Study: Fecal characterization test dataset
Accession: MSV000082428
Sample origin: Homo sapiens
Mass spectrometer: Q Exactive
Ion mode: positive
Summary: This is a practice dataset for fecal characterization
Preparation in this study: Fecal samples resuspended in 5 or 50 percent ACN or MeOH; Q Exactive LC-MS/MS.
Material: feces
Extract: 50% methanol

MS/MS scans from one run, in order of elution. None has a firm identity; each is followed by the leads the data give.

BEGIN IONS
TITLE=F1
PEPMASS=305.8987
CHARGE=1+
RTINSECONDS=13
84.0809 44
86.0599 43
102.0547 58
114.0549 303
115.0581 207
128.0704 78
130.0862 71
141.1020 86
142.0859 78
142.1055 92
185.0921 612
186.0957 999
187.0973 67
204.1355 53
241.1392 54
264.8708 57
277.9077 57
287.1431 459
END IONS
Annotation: By mass alone: 102.0547 C4H8NO2+.

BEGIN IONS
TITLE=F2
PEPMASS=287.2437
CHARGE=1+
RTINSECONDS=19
70.0654 178 C4H8N+
72.0810 199 C4H10N+
84.0809 102 C5H10N+
86.0964 67 C5H12N+
100.0757 999 C5H10NO+ (loss of C9H21N3O)
116.0706 58 C5H10NO2+ (loss of C9H21N3)
171.1492 802 C9H19N2O+ (loss of C5H12N2O)
175.1190 99 C6H15N4O2+ (loss of C8H16)
185.0923 69
190.9886 118
191.9893 101
199.1439 60 C10H19N2O2+ (loss of C4H12N2)
232.9820 74
250.9917 77
263.0110 58
264.0117 68
265.0073 65
287.2432 191 C14H31N4O2+ (precursor)
END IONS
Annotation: Tentatively N1,N12-Diacetylspermine, CC(=O)NCCCNCCCCNCCCNC(C)=O (C14H30N4O2, [M+H]+). Likely class: Carboximidic acids and derivatives.
Candidates for C14H30N4O2 [M+H]+, with the chance of each: N1,N12-Diacetylspermine, CC(=O)NCCCNCCCCNCCCNC(C)=O: 0.69; something else: 0.31

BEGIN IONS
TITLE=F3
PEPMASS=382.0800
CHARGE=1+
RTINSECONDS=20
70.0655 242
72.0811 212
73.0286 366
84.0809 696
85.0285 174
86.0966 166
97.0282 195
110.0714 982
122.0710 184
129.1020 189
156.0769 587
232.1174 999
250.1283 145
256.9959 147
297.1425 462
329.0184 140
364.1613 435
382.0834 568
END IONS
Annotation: By mass alone: 122.0710 C6H8N3+, 110.0714 C5H8N3+, 97.0282 C5H5O2+, 86.0966 C5H12N+, 85.0285 C4H5O2+, 84.0809 C5H10N+, 73.0286 C3H5O2+, 72.0811 C4H10N+, 70.0655 C4H8N+. Possible markers: 110.0714 (histidine immonium), 86.0966 (leucine or isoleucine immonium), 84.0809 (lysine or pipecolate immonium).

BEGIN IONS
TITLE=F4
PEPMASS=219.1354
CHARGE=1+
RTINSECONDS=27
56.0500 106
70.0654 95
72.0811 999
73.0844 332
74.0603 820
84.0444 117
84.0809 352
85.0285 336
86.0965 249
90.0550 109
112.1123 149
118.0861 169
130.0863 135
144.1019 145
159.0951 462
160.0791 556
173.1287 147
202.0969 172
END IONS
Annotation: By mass alone: 173.1287 C8H17N2O2+, 144.1019 C7H14NO2+, 130.0863 C6H12NO2+, 118.0861 C5H12NO2+, 112.1123 C7H14N+, 90.0550 C3H8NO2+, 86.0965 C5H12N+, 85.0285 C4H5O2+, 84.0809 C5H10N+, 84.0444 C4H6NO+, 74.0603 C3H8NO+, 72.0811 C4H10N+, 70.0654 C4H8N+, 56.0500 C3H6N+. Possible markers: 86.0965 (leucine or isoleucine immonium), 84.0809 (lysine or pipecolate immonium).

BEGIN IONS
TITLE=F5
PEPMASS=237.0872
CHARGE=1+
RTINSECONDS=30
58.0656 309 C3H8N+ (loss of C8H5NO4)
70.0654 362 C4H8N+ (loss of C7H5NO4)
72.0811 317
84.0809 365 C5H10N+ (loss of C6H3NO4)
94.0652 254 C6H8N+ (loss of C5H5NO4)
101.1073 186
126.0549 167 C6H8NO2+ (loss of C5H5NO2)
136.0756 688 C8H10NO+ (loss of C3H3NO3)
138.0550 199 C7H8NO2+ (loss of C4H5NO2)
146.0600 999 C9H8NO+ (loss of C2H5NO3)
150.0552 358 C8H8NO2+ (loss of C3H5NO2)
174.0547 504 C10H8NO2+ (loss of CH5NO2)
190.0615 313
192.0654 541 C10H10NO3+ (loss of CH3NO)
192.1018 267
195.1132 332
208.0719 200
219.9917 174
END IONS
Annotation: [M+H]+ of C11H12N2O4, probably Formylkynurenine, NC(CC(=O)c1ccccc1NC=O)C(=O)O.
Candidates for C11H12N2O4 [M+H]+, with the chance of each: Formylkynurenine, NC(CC(=O)c1ccccc1NC=O)C(=O)O: 0.82; 4-(2-aminophenyl)-2-formamido-4-oxobutanoic acid, Nc1ccccc1C(=O)CC(NC=O)C(=O)O: 0.07; something else: 0.11

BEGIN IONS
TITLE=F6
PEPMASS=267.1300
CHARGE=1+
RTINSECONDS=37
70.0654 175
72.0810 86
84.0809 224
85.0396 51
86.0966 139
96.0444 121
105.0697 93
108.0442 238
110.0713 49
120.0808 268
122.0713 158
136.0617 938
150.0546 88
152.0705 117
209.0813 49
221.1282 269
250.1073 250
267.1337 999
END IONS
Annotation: By mass alone: 136.0617 C5H6N5+, 96.0444 C5H6NO+, 86.0966 C5H12N+, 85.0396 C3H5N2O+, 84.0809 C5H10N+, 72.0810 C4H10N+, 70.0654 C4H8N+. Possible markers: 136.0617 (protonated adenine), 84.0809 (lysine or pipecolate immonium), 70.0654 (proline immonium).

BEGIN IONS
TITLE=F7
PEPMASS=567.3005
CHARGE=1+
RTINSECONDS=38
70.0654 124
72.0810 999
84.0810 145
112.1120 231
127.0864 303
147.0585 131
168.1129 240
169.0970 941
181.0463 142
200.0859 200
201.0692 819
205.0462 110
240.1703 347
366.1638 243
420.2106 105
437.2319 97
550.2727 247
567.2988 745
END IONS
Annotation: By mass alone: 169.0970 C8H13N2O2+, 168.1129 C8H14N3O+, 127.0864 C6H11N2O+, 112.1120 C7H14N+, 84.0810 C5H10N+, 72.0810 C4H10N+, 70.0654 C4H8N+. Formula candidates: C31H43N4O4S+ 0.14.

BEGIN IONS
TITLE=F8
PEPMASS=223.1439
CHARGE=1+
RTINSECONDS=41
58.0656 43 C3H8N+ (loss of C9H11NO2)
70.0654 82 C4H8N+ (loss of C8H11NO2)
84.0810 48 C5H10N+ (loss of C7H9NO2)
93.0701 42 C7H9+ (loss of C5H10N2O2)
120.0809 886 C8H10N+ (loss of C4H9NO2)
121.0650 85 C8H9O+ (loss of C4H10N2O)
149.0598 175 C9H9O2+ (loss of C3H10N2)
160.1121 344 C11H14N+ (loss of CH5NO2)
162.0551 90
176.0705 105
176.1072 44 C11H14NO+ (loss of CH5NO)
178.1226 446 C11H16NO+ (loss of CH3NO)
179.0129 41
204.0879 651
205.0721 72
205.0914 141
206.1178 896 C12H16NO2+ (loss of NH3)
223.1443 999 C12H19N2O2+ (precursor)
END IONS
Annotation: Ion formula probably C12H19N2O2+.

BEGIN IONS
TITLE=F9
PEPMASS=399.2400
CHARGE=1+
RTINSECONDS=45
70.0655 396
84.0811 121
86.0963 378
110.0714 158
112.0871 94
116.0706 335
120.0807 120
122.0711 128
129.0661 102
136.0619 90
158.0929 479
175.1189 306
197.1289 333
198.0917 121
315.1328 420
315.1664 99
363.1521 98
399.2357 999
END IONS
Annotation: By mass alone: 136.0619 C5H6N5+, 129.0661 C5H9N2O2+, 122.0711 C6H8N3+, 120.0807 C8H10N+, 116.0706 C5H10NO2+, 112.0871 C5H10N3+, 110.0714 C5H8N3+, 86.0963 C5H12N+, 84.0811 C5H10N+, 70.0655 C4H8N+. Possible markers: 136.0619 (protonated adenine), 120.0807 (phenylalanine immonium), 110.0714 (histidine immonium).

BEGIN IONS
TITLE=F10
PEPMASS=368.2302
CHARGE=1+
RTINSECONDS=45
70.0655 162 C4H8N+
72.0810 85 C4H10N+
84.0808 179 C5H10N+
86.0965 241 C5H12N+
110.0713 999 C5H8N3+
138.0665 60 C6H8N3O+
146.0598 94 C9H8NO+
156.0776 174 C6H10N3O2+
178.1332 189 C10H16N3+ (loss of C7H14N2O4)
188.0706 186 C11H10NO2+ (loss of C6H20N4O2)
190.0617 73 C9H8N3O2+ (loss of C8H22N2O2)
209.1380 54
223.1552 412 C11H19N4O+ (loss of C6H11NO3)
229.0974 201
237.1348 77 C11H17N4O2+ (loss of C6H13NO2)
251.1505 444 C12H19N4O2+ (loss of C5H11NO2)
252.0729 378
296.1585 260
END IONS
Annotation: Ion C17H30N5O4+, likely [M+H]+ of C17H29N5O4; structure open.
Candidates for C17H29N5O4 [M+H]+, with the chance of each: CCC(C)C(NC(=O)C(N)Cc1cnc[nH]1)C(=O)NC(C(=O)O)C(C)C: 0.08; CC(C)CC(NC(=O)C(N)Cc1cnc[nH]1)C(=O)NC(C(=O)O)C(C)C: 0.05; something else: 0.87

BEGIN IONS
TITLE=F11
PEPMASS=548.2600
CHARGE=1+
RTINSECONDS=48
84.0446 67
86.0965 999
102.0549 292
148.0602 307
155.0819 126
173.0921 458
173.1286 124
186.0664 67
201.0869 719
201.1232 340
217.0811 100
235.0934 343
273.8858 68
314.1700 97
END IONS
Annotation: By mass alone: 173.1286 C8H17N2O2+, 173.0921 C7H13N2O3+, 155.0819 C7H11N2O2+, 102.0549 C4H8NO2+, 86.0965 C5H12N+, 84.0446 C4H6NO+. Possible markers: 86.0965 (leucine or isoleucine immonium).

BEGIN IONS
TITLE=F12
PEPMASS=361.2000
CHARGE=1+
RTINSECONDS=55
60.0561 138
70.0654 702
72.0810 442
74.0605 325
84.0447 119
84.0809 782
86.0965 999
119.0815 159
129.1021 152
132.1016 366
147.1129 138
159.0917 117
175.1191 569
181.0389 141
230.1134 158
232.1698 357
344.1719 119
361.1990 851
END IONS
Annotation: By mass alone: 159.0917 C10H11N2+, 147.1129 C6H15N2O2+, 129.1021 C6H13N2O+, 119.0815 C4H11N2O2+, 86.0965 C5H12N+, 84.0809 C5H10N+, 84.0447 C4H6NO+, 74.0605 C3H8NO+, 72.0810 C4H10N+, 70.0654 C4H8N+. Possible markers: 86.0965 (leucine or isoleucine immonium), 84.0809 (lysine or pipecolate immonium), 70.0654 (proline immonium).

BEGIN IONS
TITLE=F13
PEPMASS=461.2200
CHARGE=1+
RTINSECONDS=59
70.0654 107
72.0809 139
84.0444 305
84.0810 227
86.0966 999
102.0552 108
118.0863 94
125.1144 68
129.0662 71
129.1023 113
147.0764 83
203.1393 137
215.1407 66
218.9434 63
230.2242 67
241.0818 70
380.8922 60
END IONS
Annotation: By mass alone: 147.0764 C5H11N2O3+, 129.1023 C6H13N2O+, 129.0662 C5H9N2O2+, 118.0863 C5H12NO2+, 102.0552 C4H8NO2+, 86.0966 C5H12N+, 84.0810 C5H10N+, 84.0444 C4H6NO+, 72.0809 C4H10N+, 70.0654 C4H8N+. Possible markers: 86.0966 (leucine or isoleucine immonium), 84.0810 (lysine or pipecolate immonium), 84.0444 (glutamate or glutamine fragment).

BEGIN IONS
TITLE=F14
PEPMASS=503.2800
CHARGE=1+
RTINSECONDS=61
70.0654 171 C4H8N+
84.0446 67 C4H6NO+
84.0808 45 C5H10N+
86.0965 999 C5H12N+
101.0710 76 C4H9N2O+
140.0707 69 C7H10NO2+
157.1340 41 C8H17N2O+
167.0813 47 C8H11N2O2+
184.1085 195 C8H14N3O2+
185.0917 51 C8H13N2O3+
194.0931 51 C9H12N3O2+
203.1391 39
212.1031 167 C9H14N3O3+
230.1135 165 C9H16N3O4+
265.1285 42
266.1130 52 C12H16N3O4+
283.1393 57
301.1508 56 C12H21N4O5+
END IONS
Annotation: Ion C21H39N6O8+, likely [M+H]+ of C21H38N6O8; structure open. A better scan would help confirm this.

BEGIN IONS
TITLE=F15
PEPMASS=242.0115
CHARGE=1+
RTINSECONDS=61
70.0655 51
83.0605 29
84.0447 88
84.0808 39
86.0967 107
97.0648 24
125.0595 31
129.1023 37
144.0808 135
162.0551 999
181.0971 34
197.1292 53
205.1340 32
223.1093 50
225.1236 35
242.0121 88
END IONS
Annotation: Precursor loses SO3 to 162.0551. By mass alone: 84.0447 C4H6NO+. Formula candidates: C9H8NO5S+ 0.68. The first would be C9H7NO5S as [M+H]+.
